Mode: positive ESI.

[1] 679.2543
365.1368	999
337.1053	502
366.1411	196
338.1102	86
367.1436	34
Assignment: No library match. Candidate ion formulas, none certain: C40H39O10+ 0.13. RT 2.0 min.

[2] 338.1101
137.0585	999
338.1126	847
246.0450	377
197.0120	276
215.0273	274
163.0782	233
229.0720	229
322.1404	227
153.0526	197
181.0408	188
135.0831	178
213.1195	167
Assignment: Best ion formula, uncertain: C18H18NaO5+. The selected precursor is its M+1 isotope peak. RT 2.6 min.

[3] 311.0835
156.0783	999	C6H10N3O2+
156.0128	396	C6H6NO2S+
108.0457	366	C6H6NO+
92.0512	198	C6H6N+
311.0835	197	C12H15N4O4S+ precursor
245.1058	123	C12H13N4O2+ loss of H2O2S
154.0627	107	C6H8N3O2+
155.0704	80	C8H11O3+
218.0247	78	C6H8N3O4S+ loss of C6H7N
173.0601	71
157.0812	61
230.0816	40
141.0549	38
149.0610	34
127.0515	33
Assignment: [M+H]+ of C12H14N4O4S, probably Sulfadimethoxine, COc1cc(NS(=O)(=O)c2ccc(N)cc2)nc(OC)n1. Likely class: Benzene and substituted derivatives. Confidence 0.79. RT 3.9 min.
Structure candidates for C12H14N4O4S [M+H]+, most likely first: Sulfadimethoxine, COc1cc(NS(=O)(=O)c2ccc(N)cc2)nc(OC)n1, p=79%; sulphamoprine, COc1cc(OC)nc(NS(=O)(=O)c2ccc(N)cc2)n1, p=9%; Sulfadoxine, COc1ncnc(NS(=O)(=O)c2ccc(N)cc2)c1OC, p=5%; none of these, p=7%

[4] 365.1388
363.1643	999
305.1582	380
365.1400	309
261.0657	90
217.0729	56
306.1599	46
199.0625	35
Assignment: Best ion formula, uncertain: C20H22NaO5+. Another ion of the same compound would help confirm this. Much of the strong signal is not assigned to this ion. RT 2.7 min.

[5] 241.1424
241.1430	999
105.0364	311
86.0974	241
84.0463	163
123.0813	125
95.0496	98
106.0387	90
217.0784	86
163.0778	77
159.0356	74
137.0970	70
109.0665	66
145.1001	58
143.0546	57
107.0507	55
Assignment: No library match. No formula scored well. Small ions: 86.0974 C5H12N+. Possible markers: 86.0974 (leucine or isoleucine immonium). RT 2.6 min.

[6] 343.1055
105.0349	999	C7H5O+
163.0775	986	C10H11O2+
181.0511	779	C9H9O4+
164.0796	131
140.0475	116
182.0534	91
95.0509	52	C6H7O+
137.0972	52	C9H13O+
133.0653	49	C9H9O+
301.1390	45
225.1113	43	C12H17O4+
175.0769	39
106.0387	39
171.0663	39
299.0914	39
85.0315	38
109.0651	38
130.1230	38
Assignment: Tentatively COc1cc(C(=O)OCC2OC(O)C(O)C(O)C2O)cc(OC)c1O or a related isomer (C15H20O10, [M+H-H2O]+). Confidence 0.51. RT 3.3 min.
Structure candidates for C15H20O10 [M+H-H2O]+, most likely first: COc1cc(C(=O)OCC2OC(O)C(O)C(O)C2O)cc(OC)c1O, p=30%; Benzoic acid + 1O, 2MeO, O-Hex, COc1cc(C(=O)OC2OC(CO)C(O)C(O)C2O)cc(OC)c1O, p=8%; COc1cc(C(=O)OC2C(O)OC(CO)C(O)C2O)cc(OC)c1O, p=5%; COc1cc(C(=O)OC2C(O)C(O)OC(CO)C2O)cc(OC)c1O (in silico), p=4%; none of these, p=53%

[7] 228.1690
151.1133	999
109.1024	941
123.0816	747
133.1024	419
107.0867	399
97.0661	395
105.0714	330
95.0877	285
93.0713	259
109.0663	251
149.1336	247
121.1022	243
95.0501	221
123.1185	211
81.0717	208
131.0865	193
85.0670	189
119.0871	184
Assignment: Likely formula C13H22O3 ([M+H]+, ion C13H23O3+). The selected precursor is its M+1 isotope peak. Confidence 0.74. RT 3.4 min.

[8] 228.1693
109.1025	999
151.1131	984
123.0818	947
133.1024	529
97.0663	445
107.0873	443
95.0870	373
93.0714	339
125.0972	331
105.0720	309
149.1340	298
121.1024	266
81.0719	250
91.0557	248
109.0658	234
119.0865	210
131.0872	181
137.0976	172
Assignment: Likely formula C13H22O3 ([M+H]+, ion C13H23O3+). The selected precursor is its M+1 isotope peak. Confidence 0.74. RT 3.4 min.

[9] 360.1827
181.0510	999	C9H9O4+
163.0767	642	C10H11O2+
105.0340	387	C7H5O+
182.0544	89
164.0811	81
85.0315	45
171.0639	36
140.0473	32
Assignment: Tentatively Di(propylene glycol) dibenzoate, CC(COCC(C)OC(=O)c1ccccc1)OC(=O)c1ccccc1 (C20H22O5, [M+NH4]+). Likely class: Benzene and substituted derivatives. This scan alone may not settle the call. Confidence 0.51. RT 2.3 min.
Structure candidates for C20H22O5 [M+NH4]+, most likely first: Di(propylene glycol) dibenzoate, CC(COCC(C)OC(=O)c1ccccc1)OC(=O)c1ccccc1, p=51%; 2-(2-benzoyloxypropoxy)propyl benzoate, CC(COC(=O)c1ccccc1)OCC(C)OC(=O)c1ccccc1, p=5%; 3-(3-benzoyloxypropoxy)propyl benzoate, O=C(OCCCOCCCOC(=O)c1ccccc1)c1ccccc1, p=4%; none of these, p=40%

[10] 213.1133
105.0346	999	C7H5O+
149.0612	539	C9H9O2+ loss of C2H8O2
167.0716	232	C9H11O3+ loss of C2H6O
95.0507	185	C6H7O+
106.0376	85
91.0557	73	C7H7+
99.0459	66	C5H7O2+
107.0503	64	C7H7O+
77.0400	64	C6H5+
135.0828	64	C9H11O+ loss of C2H6O3
105.0710	61	C8H9+
150.0647	50
123.0447	49	C7H7O2+ loss of C4H10O2
151.1218	45
109.0652	38
151.0416	37
Assignment: Likely formula C11H16O4 ([M+H]+, ion C11H17O4+). This scan alone may not settle the call. Confidence 0.80. RT 2.5 min.
Structure candidates for C11H16O4 [M+H]+, most likely first: 4-(3-hydroxypropyl)-2,6-dimethoxyphenol, COc1cc(CCCO)cc(OC)c1O, p=10%; 2-[2-hydroxyethoxy(phenyl)methoxy]ethanol, OCCOC(OCCO)c1ccccc1, p=3%; none of these, p=87%

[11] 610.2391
333.2207	999	C24H29O+
126.0231	870	C2H8NO3S+
458.2379	640
331.2068	604
464.2496	586
476.2492	544
321.2228	463
351.2333	441
494.2608	433
349.2188	412
337.1062	361
208.0638	322
446.2413	286
315.2109	279	C24H27+
474.2337	279
334.2255	272
223.1498	226	C17H19+
209.1335	206	C16H17+
Assignment: Likely formula C26H43NO11S2 ([M+H]+, ion C26H44NO11S2+). Another ion of the same compound would help confirm this. Confidence 0.79. RT 2.4 min.

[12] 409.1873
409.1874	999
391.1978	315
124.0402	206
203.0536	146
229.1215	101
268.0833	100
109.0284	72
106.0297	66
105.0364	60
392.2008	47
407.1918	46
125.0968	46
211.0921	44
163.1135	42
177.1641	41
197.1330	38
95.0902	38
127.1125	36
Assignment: Best ion formula, uncertain: C19H30NaO8+. This scan alone may not settle the call. RT 2.8 min.

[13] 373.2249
135.1181	999	C10H15+
193.1602	794	C13H21O+
211.1710	793	C13H23O2+
109.1025	709	C8H13+
175.1497	423	C13H19+
137.0974	362	C9H13O+
151.1488	279	C11H19+
133.1027	242	C10H13+
119.0872	166	C9H11+
151.1127	164	C10H15O+
123.0821	138	C8H11O+
95.0872	132	C7H11+
149.1330	123	C11H17+
107.0871	113	C8H11+
109.0661	107	C7H9O+
123.1184	104	C9H15+
153.1290	97	C10H17O+
212.1739	94
Assignment: Likely formula C19H32O7 ([M+H]+, ion C19H33O7+). Likely class: Fatty Acyls. Confidence 0.97. RT 3.6 min.
Structure candidates for C19H32O7 [M+H]+, most likely first: CC1=CC(=O)CC(C)(C)C1CCC(C)OC1OC(CO)C(O)C(O)C1O, p=12%; none of these, p=88%

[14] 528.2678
126.0232	999	C2H8NO3S+
331.2081	764
335.2397	575
135.0823	556	C9H11O+
349.2197	542
297.2239	523
208.0654	371	C7H14NO4S+
209.1337	358	C16H17+
460.2557	356
223.1494	332	C17H19+
241.1602	296	C17H21O+
333.2242	258
227.1451	248
332.2119	225
351.2360	223
213.1656	221	C16H21+
478.2686	214
474.2346	192	C26H36NO5S+ loss of 3 H2O
Assignment: Likely formula C26H41NO8S ([M+H]+, ion C26H42NO8S+). Likely class: Steroids and steroid derivatives. Confidence 0.77. RT 3.9 min.

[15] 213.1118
105.0351	999	C7H5O+
149.0611	520	C9H9O2+ loss of C2H8O2
167.0718	219	C9H11O3+ loss of C2H6O
95.0512	150	C6H7O+
107.0486	117	C7H7O+
106.0395	98
77.0409	86
135.0835	63
79.0572	60
150.0635	50
93.0705	43	C7H9+
168.0756	39
Assignment: Likely formula C11H16O4 ([M+H]+, ion C11H17O4+). Confidence 0.86. RT 2.4 min.
Structure candidates for C11H16O4 [M+H]+, most likely first: 4-(3-hydroxypropyl)-2,6-dimethoxyphenol, COc1cc(CCCO)cc(OC)c1O, p=11%; 2-[2-hydroxyethoxy(phenyl)methoxy]ethanol, OCCOC(OCCO)c1ccccc1, p=4%; none of these, p=85%

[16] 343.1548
105.0343	999	C7H5O+
163.0757	776	C10H11O2+
164.0791	109
181.0504	89	C9H9O4+
106.0393	74
95.0492	30
Assignment: Tentatively Di(propylene glycol) dibenzoate, CC(COCC(C)OC(=O)c1ccccc1)OC(=O)c1ccccc1 (C20H22O5, [M+H]+). Likely class: Benzene and substituted derivatives. Confidence 0.60. RT 1.9 min.
Structure candidates for C20H22O5 [M+H]+, most likely first: Di(propylene glycol) dibenzoate, CC(COCC(C)OC(=O)c1ccccc1)OC(=O)c1ccccc1, p=60%; 2-(2-benzoyloxypropoxy)propyl benzoate, CC(COC(=O)c1ccccc1)OCC(C)OC(=O)c1ccccc1, p=11%; 3-(3-benzoyloxypropoxy)propyl benzoate, O=C(OCCCOCCCOC(=O)c1ccccc1)c1ccccc1, p=10%; 2-(1-benzoyloxypropan-2-yloxy)propyl benzoate, CC(COC(=O)c1ccccc1)OC(C)COC(=O)c1ccccc1, p=9%; none of these, p=10%

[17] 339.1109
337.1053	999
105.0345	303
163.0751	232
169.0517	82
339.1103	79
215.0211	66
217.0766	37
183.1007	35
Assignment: Tentatively Diethylene glycol dibenzoate, O=C(OCCOCCOC(=O)c1ccccc1)c1ccccc1 (C18H18O5, [M+Na]+). The selected precursor is its M+2 isotope peak. Confidence 0.69. RT 1.8 min.

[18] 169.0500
111.0085	999	C5H3O3+ loss of C3H6O
141.0547	360	C7H9O3+ loss of CO
126.0309	333
68.9997	110
124.0166	56
169.0506	49	C8H9O4+ precursor
109.0663	46
112.0102	43
127.0394	43	C6H7O3+ loss of C2H2O
109.0304	39
111.0443	39
154.0295	37
142.0584	36
84.9584	34
110.9780	31
Assignment: Tentatively 2,6-Dimethoxyquinone, COC1=CC(=O)C=C(OC)C1=O (C8H8O4, [M+H]+). Likely class: Organooxygen compounds. Confidence 0.60. RT 1.7 min.
Structure candidates for C8H8O4 [M+H]+, most likely first: 2,6-Dimethoxyquinone, COC1=CC(=O)C=C(OC)C1=O, p=60%; 2,5-Dimethoxy-1,4-benzoquinone, COC1=CC(=O)C(OC)=CC1=O, p=14%; 4,5-dimethoxycyclohexa-3,5-diene-1,2-dione, COC1=CC(=O)C(=O)C=C1OC, p=5%; 3,5-dimethoxycyclohexa-3,5-diene-1,2-dione, COC1=CC(=O)C(=O)C(OC)=C1, p=4%; none of these, p=17%

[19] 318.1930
85.0304	999	C4H5O2+
149.0605	984	C9H9O2+
157.0871	793	C8H13O3+
150.0638	694
139.0764	557	C8H11O2+
318.1933	508	C15H28NO6+ precursor
105.0349	460	C7H5O+
175.0980	437	C8H15O4+
111.0825	336	C7H11O+
144.1035	285	C7H14NO2+
106.0381	224
83.0860	152	C6H11+
259.1198	145	C12H19O6+ loss of C3H9N
241.1081	142	C12H17O5+ loss of C3H11NO
182.0569	139
197.0810	88
178.0639	79
176.0999	70
Assignment: Tentatively the lipid CAR 8:1;O2 (C15H27NO6, [M+H]+). Confidence 0.66. RT 2.6 min.

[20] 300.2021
137.0609	999	C8H9O2+
89.0606	217	C4H9O2+
133.0867	120	C6H13O3+
105.0343	106	C7H5O+
99.0451	62	C5H7O2+
215.0229	53
197.0108	46
Assignment: [M+NH4]+ of C12H26O7, probably Hexaethylene glycol, OCCOCCOCCOCCOCCOCCO. Likely class: Organooxygen compounds. Confidence 0.85. RT 2.1 min.
Structure candidates for C12H26O7 [M+NH4]+, most likely first: Hexaethylene glycol, OCCOCCOCCOCCOCCOCCO, p=85%; none of these, p=15%

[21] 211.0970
105.0347	999	C7H5O+ benzoyl
149.0608	490	C9H9O2+ loss of C2H6O2
95.0501	100	C6H7O+
106.0391	69
77.0401	65	C6H5+ phenyl
150.0646	39
Assignment: [M+H]+ of C11H14O4, probably 2-(2-Hydroxyethoxy)ethyl benzoate, O=C(OCCOCCO)c1ccccc1. Likely class: Benzene and substituted derivatives. Confidence 0.75. RT 1.9 min.
Structure candidates for C11H14O4 [M+H]+, most likely first: 2-(2-Hydroxyethoxy)ethyl benzoate, O=C(OCCOCCO)c1ccccc1, p=75%; none of these, p=25%

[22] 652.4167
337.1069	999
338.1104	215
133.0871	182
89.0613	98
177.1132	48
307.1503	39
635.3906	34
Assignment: Best ion formula, uncertain: C28H62NO15+. RT 3.5 min.

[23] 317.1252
149.0607	999	C9H9O2+
105.0346	404	C7H5O+
182.0581	201
197.0824	182	C10H13O4+
194.0581	178
150.0641	99
178.0629	91
167.0706	77	C9H11O3+
209.0828	65	C11H13O4+
181.0877	43	C10H13O3+
179.0351	42
152.0479	39
183.0631	36
166.0641	32
195.0639	32
106.0377	31
Assignment: Likely formula C14H20O8 ([M+H]+, ion C14H21O8+). This scan alone may not settle the call. Confidence 0.78. RT 2.5 min.

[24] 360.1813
163.0758	999	C10H11O2+
105.0343	747	C7H5O+
181.0519	288	C9H9O4+
164.0792	97
200.1283	64	C10H18NO3+
217.0776	48
182.0507	39
Assignment: Tentatively Di(propylene glycol) dibenzoate, CC(COCC(C)OC(=O)c1ccccc1)OC(=O)c1ccccc1 (C20H22O5, [M+NH4]+). Likely class: Benzene and substituted derivatives. Confidence 0.61. RT 1.8 min.
Structure candidates for C20H22O5 [M+NH4]+, most likely first: Di(propylene glycol) dibenzoate, CC(COCC(C)OC(=O)c1ccccc1)OC(=O)c1ccccc1, p=61%; 2-(2-benzoyloxypropoxy)propyl benzoate, CC(COC(=O)c1ccccc1)OCC(C)OC(=O)c1ccccc1, p=14%; 2-(1-benzoyloxypropan-2-yloxy)propyl benzoate, CC(COC(=O)c1ccccc1)OC(C)COC(=O)c1ccccc1, p=6%; 3-(3-benzoyloxypropoxy)propyl benzoate, O=C(OCCCOCCCOC(=O)c1ccccc1)c1ccccc1, p=4%; none of these, p=15%

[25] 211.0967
105.0345	999	C7H5O+ benzoyl
149.0604	411	C9H9O2+ loss of C2H6O2
95.0497	101	C6H7O+
106.0389	57
77.0404	53	C6H5+ phenyl
Assignment: [M+H]+ of C11H14O4, probably 2-(2-Hydroxyethoxy)ethyl benzoate, O=C(OCCOCCO)c1ccccc1. Likely class: Benzene and substituted derivatives. Confidence 0.75. RT 1.8 min.
Structure candidates for C11H14O4 [M+H]+, most likely first: 2-(2-Hydroxyethoxy)ethyl benzoate, O=C(OCCOCCO)c1ccccc1, p=75%; none of these, p=25%

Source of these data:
Organism or sample type: Homo sapiens
MS platform: maXis
Study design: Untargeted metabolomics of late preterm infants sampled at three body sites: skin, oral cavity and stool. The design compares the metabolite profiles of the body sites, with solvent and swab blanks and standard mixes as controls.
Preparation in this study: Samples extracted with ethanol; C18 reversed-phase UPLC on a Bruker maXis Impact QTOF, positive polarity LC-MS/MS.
Method: C18 RP-UPLC maXis Impact positive mode
Material: feces
Clinical group: healthy late preterm infant
Tags: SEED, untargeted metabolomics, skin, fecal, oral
